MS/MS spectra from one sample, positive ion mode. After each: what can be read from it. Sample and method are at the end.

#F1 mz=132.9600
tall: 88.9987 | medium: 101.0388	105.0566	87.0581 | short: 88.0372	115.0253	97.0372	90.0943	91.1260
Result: Reads as inorganic or metal-containing ion. A better scan would help confirm this. RT = 8.3 min

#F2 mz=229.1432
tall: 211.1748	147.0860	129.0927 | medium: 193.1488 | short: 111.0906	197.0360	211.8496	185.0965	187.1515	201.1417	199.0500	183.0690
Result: Ion formula probably C12H21O4+. A better scan would help confirm this. Some main peaks are unassigned, so the spectrum may be mixed. RT = 8.3 min

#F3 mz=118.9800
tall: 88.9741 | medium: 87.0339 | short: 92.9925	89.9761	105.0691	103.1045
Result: Reads as inorganic or metal-containing ion. A better scan would help confirm this. RT = 8.3 min

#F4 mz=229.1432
tall: 211.1328 [C12H19O3+ loss of H2O]	147.0654 [C6H11O4+ loss of C6H10]	129.0677 | medium: 193.1205 [C12H17O2+ loss of 2 H2O] | short: 111.0706	141.0893	197.0322	83.0704	199.0533	142.1360	185.0538	183.1142	201.1291	186.1465	187.0910	145.0446	212.1856
Result: Ion formula probably C12H21O4+. A better scan would help confirm this. RT = 8.3 min

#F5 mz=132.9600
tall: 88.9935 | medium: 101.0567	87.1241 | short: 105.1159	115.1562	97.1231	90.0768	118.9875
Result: Reads as inorganic or metal-containing ion. A better scan would help confirm this. RT = 8.3 min

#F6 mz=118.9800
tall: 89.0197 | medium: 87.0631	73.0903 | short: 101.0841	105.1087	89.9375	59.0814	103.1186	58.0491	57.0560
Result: Reads as inorganic or metal-containing ion. A better scan would help confirm this. RT = 8.3 min

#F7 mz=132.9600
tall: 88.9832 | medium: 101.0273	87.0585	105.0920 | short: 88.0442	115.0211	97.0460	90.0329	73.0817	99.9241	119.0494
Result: Reads as inorganic or metal-containing ion. A better scan would help confirm this. RT = 8.2 min

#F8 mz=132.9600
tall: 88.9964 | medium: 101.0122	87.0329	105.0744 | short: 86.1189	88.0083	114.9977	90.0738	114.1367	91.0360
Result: Reads as inorganic or metal-containing ion. A better scan would help confirm this. RT = 8.3 min

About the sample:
Sample origin: Homo sapiens
MS platform: LTQ Orbitrap Velos (Thermo Scientific)
This injection: material: maternal plasma
Dataset: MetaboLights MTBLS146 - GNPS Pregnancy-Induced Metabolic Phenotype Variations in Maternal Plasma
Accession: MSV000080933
